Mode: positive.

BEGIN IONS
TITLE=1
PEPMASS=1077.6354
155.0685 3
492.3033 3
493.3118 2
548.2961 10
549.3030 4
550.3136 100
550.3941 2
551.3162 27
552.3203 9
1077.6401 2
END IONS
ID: Tentative composition C62H90N2NaO12+. Much of the strong signal is not assigned to this ion. RT 8.8 min.

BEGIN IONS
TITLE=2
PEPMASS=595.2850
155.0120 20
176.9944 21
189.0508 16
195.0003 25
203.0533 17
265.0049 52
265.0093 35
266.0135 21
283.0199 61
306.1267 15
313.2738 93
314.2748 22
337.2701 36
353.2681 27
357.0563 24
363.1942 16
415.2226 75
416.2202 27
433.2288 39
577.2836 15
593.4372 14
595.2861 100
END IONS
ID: Likely the lipid LPI 16:0 (C25H49O12P, [M+Na]+). This ion alone may not settle the call. RT 8.9 min.
Peak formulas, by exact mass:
m/z 313.2738 C19H37O3+
m/z 353.2681 C21H37O4+
m/z 363.1942 C17H32O6P+
m/z 415.2226 C19H37NaO6P+
m/z 433.2288 C19H39NaO7P+
m/z 595.2861 precursor

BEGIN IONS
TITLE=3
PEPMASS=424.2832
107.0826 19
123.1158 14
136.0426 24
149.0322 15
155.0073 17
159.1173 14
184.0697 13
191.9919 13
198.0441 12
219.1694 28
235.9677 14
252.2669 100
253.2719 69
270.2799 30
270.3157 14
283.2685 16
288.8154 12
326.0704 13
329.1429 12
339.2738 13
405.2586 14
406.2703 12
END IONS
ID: The ion is C20H43NO6P+. This scan alone may not settle the call. RT 8.9 min.

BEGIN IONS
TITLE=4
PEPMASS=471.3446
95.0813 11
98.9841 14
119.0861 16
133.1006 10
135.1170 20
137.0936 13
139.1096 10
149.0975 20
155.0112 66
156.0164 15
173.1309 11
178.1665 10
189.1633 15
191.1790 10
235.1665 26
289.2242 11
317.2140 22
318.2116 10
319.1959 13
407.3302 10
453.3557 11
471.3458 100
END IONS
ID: [M+H]+ of C30H46O4; probably enoxolone, CC1(C(=O)O)CCC2(C)CCC3(C)C(=CC(=O)C4C5(C)CCC(O)C(C)(C)C5CCC43C)C2C1 or a near isomer. RT 9.7 min.

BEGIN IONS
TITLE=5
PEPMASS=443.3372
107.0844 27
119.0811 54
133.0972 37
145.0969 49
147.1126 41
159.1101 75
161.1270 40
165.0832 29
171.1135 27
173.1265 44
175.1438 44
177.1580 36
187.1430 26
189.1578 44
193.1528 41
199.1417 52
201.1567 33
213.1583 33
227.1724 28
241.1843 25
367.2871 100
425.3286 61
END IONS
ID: Tentative composition C26H43N4O2+. RT 9.3 min.
Peak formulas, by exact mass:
m/z 107.0844 C8H11+
m/z 119.0811 C4H11N2O2+
m/z 133.0972 C5H13N2O2+
m/z 145.0969 C6H13N2O2+
m/z 147.1126 C6H15N2O2+
m/z 161.1270 C7H17N2O2+
m/z 173.1265 C8H17N2O2+
m/z 175.1438 C8H19N2O2+
m/z 177.1580 C8H21N2O2+
m/z 187.1430 C9H19N2O2+
m/z 189.1578 C9H21N2O2+
m/z 213.1583 C11H21N2O2+
m/z 367.2871 C25H37NO+•
m/z 425.3286 C26H41N4O+

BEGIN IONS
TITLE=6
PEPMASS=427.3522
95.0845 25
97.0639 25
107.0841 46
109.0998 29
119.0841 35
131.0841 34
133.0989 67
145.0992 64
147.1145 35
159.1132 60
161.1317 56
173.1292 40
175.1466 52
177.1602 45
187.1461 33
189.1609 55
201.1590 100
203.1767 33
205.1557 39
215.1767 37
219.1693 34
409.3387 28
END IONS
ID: Mass differences fit H2O to 409.3387. Fragments with one fitting formula: 161.1317 C12H17+. No formula scored well. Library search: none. RT 9.3 min.

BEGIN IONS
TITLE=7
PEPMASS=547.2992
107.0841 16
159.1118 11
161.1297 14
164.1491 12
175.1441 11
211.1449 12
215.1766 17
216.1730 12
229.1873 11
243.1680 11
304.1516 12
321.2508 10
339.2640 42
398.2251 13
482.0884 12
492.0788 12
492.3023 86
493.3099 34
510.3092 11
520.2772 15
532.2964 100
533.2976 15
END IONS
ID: No formula scored well. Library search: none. RT 8.7 min.

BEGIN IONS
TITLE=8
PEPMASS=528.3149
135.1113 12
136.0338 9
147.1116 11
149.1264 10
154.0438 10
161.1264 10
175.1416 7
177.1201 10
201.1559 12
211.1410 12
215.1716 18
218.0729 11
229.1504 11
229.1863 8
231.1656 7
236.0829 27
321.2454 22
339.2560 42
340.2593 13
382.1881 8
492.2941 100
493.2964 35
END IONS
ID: Mass differences fit 2 H2O to 492.2941. Fragments with one fitting formula: 147.1116 C6H15N2O2+, 135.1113 C5H15N2O2+. No formula scored well. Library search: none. RT 8.7 min.

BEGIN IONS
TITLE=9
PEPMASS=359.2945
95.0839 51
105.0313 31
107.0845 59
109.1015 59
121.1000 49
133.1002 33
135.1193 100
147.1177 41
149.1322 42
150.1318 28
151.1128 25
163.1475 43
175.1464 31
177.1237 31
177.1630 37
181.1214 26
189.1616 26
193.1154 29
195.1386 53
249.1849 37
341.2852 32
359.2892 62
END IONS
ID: Mass differences fit H2O to 341.2852. Fragments with one fitting formula: 163.1475 C12H19+, 149.1322 C11H17+, 133.1002 C10H13+, 109.1015 C8H13+. No formula scored well. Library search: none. RT 9.7 min.

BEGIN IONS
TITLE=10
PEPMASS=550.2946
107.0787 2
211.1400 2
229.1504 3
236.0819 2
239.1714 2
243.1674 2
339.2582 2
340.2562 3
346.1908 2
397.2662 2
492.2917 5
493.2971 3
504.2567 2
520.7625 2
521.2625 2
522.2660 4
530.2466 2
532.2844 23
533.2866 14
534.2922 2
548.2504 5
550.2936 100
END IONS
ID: Mass differences fit H2O to 532.2844. No formula scored well. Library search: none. RT 8.7 min.

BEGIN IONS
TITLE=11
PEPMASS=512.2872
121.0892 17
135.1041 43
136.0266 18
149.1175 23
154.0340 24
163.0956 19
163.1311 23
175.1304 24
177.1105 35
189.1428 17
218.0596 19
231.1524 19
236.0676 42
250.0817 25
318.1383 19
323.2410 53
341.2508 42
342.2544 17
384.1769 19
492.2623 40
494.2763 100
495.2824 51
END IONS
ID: Mass differences fit H2O to 494.2763. Fragments with one fitting formula: 163.1311 C8H19O3+. No formula scored well. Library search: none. RT 10.2 min.

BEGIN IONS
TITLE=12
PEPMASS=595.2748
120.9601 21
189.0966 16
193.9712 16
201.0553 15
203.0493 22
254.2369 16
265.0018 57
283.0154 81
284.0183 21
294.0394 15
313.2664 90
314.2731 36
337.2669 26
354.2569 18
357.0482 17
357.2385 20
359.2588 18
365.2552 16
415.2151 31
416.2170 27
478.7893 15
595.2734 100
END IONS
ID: No formula scored well. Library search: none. RT 8.9 min.

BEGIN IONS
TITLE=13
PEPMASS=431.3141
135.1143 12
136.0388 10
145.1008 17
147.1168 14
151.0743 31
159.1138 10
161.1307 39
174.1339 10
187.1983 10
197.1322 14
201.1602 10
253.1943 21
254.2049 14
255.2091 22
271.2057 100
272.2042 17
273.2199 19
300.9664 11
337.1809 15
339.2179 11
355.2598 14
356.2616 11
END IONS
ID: C27H43O4+; most likely C27H42O4 as [M+H]+. No structure assigned. RT 10.1 min.
Peak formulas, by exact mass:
m/z 145.1008 C11H13+
m/z 147.1168 C11H15+
m/z 151.0743 C9H11O2+
m/z 161.1307 C12H17+
m/z 197.1322 C15H17+
m/z 253.1943 C19H25+
m/z 255.2091 C19H27+
m/z 271.2057 C19H27O+
m/z 273.2199 C19H29O+
m/z 355.2598 C24H35O2+

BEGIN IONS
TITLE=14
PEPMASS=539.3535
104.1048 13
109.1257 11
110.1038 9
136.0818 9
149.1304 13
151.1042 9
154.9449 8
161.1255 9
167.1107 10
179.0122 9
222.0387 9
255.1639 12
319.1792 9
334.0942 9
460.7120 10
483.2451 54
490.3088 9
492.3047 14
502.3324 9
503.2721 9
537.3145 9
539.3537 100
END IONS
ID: No formula scored well. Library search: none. RT 8.8 min.

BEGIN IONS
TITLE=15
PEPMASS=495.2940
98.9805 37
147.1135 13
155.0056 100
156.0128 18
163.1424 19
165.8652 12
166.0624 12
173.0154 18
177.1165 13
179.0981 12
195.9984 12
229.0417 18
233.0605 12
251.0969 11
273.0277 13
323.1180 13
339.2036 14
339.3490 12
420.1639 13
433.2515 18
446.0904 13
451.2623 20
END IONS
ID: Fragments with one fitting formula: 163.1424 C7H19N2O2+. No formula scored well. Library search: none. RT 10.0 min.

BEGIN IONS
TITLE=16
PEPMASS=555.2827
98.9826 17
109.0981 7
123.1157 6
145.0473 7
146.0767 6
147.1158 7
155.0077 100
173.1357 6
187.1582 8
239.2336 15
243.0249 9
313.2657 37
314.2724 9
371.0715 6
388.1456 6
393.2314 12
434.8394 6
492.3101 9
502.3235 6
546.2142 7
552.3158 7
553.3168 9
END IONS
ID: Mass differences fit C6H10O5 to 393.2314. Fragments with one fitting formula: 147.1158 C11H15+. No formula scored well. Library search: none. RT 8.9 min.

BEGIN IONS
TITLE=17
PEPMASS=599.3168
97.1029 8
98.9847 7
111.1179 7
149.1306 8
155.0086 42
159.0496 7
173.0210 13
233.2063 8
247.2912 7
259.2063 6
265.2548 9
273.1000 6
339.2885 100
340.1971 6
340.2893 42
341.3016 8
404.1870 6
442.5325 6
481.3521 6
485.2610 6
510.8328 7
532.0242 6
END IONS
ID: Likely the lipid LPI 18:1 (C27H51O12P, [M+H]+). RT 9.2 min.
Peak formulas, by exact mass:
m/z 98.9847 H4O4P+
m/z 149.1306 C11H17+
m/z 155.0086 C3H8O5P+
m/z 173.0210 C3H10O6P+
m/z 259.2063 C18H27O+
m/z 339.2885 C21H39O3+
m/z 341.3016 C21H41O3+

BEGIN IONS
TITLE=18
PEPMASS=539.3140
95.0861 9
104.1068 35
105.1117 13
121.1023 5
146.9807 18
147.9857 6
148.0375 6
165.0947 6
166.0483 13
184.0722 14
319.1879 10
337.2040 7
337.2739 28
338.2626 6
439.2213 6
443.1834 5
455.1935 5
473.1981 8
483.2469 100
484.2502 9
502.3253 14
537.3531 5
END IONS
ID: Fragments with one fitting formula: 104.1068 C5H14NO+, 95.0861 C7H11+. Often a marker: 104.1068 (choline); isomers are possible. Formula candidates: C28H47N2O6S+, score 0.13. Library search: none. RT 8.8 min.

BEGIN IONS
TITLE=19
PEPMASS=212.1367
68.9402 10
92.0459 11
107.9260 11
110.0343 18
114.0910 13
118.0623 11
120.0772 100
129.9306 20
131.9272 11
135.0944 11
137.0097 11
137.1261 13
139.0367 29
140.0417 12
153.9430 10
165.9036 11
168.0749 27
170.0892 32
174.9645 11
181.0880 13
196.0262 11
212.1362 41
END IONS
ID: Mass differences fit C3H6 to 170.0892. No formula scored well. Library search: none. RT 10.0 min.

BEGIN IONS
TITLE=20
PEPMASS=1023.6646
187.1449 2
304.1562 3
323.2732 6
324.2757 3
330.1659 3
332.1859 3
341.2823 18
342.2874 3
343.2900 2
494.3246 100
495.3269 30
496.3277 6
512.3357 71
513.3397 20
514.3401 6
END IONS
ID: Tentative composition C62H91N2O10+. Likely class: Steroids and steroid derivatives. RT 10.1 min.
Peak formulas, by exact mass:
m/z 323.2732 C24H35+
m/z 341.2823 C24H37O+
m/z 494.3246 C31H44NO4+
m/z 512.3357 C31H46NO5+

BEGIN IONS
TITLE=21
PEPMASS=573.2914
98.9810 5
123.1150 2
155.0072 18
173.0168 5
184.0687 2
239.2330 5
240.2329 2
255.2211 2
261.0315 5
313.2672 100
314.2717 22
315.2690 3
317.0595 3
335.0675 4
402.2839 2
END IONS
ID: Tentative composition C30H47NaO7P+. This ion alone may not settle the call. RT 8.9 min.

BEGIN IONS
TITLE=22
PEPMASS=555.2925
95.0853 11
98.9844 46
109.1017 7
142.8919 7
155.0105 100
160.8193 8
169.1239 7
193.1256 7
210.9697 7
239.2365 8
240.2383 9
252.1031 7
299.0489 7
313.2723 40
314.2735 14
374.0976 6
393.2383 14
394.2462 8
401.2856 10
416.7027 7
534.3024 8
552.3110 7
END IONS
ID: A weak lead: LPI 16:0, C25H49O12P, [M+H-H2O]+. RT 8.9 min.
Peak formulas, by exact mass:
m/z 95.0853 C7H11+
m/z 98.9844 H4O4P+
m/z 109.1017 C8H13+
m/z 155.0105 C3H8O5P+
m/z 239.2365 C16H31O+
m/z 313.2723 C19H37O3+
m/z 393.2383 C19H38O6P+
m/z 401.2856 C22H41O6+

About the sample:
Species: Homo sapiens
Mass spectrometer: maXis
Preparation in this study: C18 reversed-phase LC-MS/MS, positive polarity, maXis instrument.
This injection: method: C18 LC-MS/MS, positive mode, maXis; clinical group: inflammatory bowel disease; material: stool
Data set: IBD Biobank Stool Samples - C18-LC-MS/MS Positive Polarity
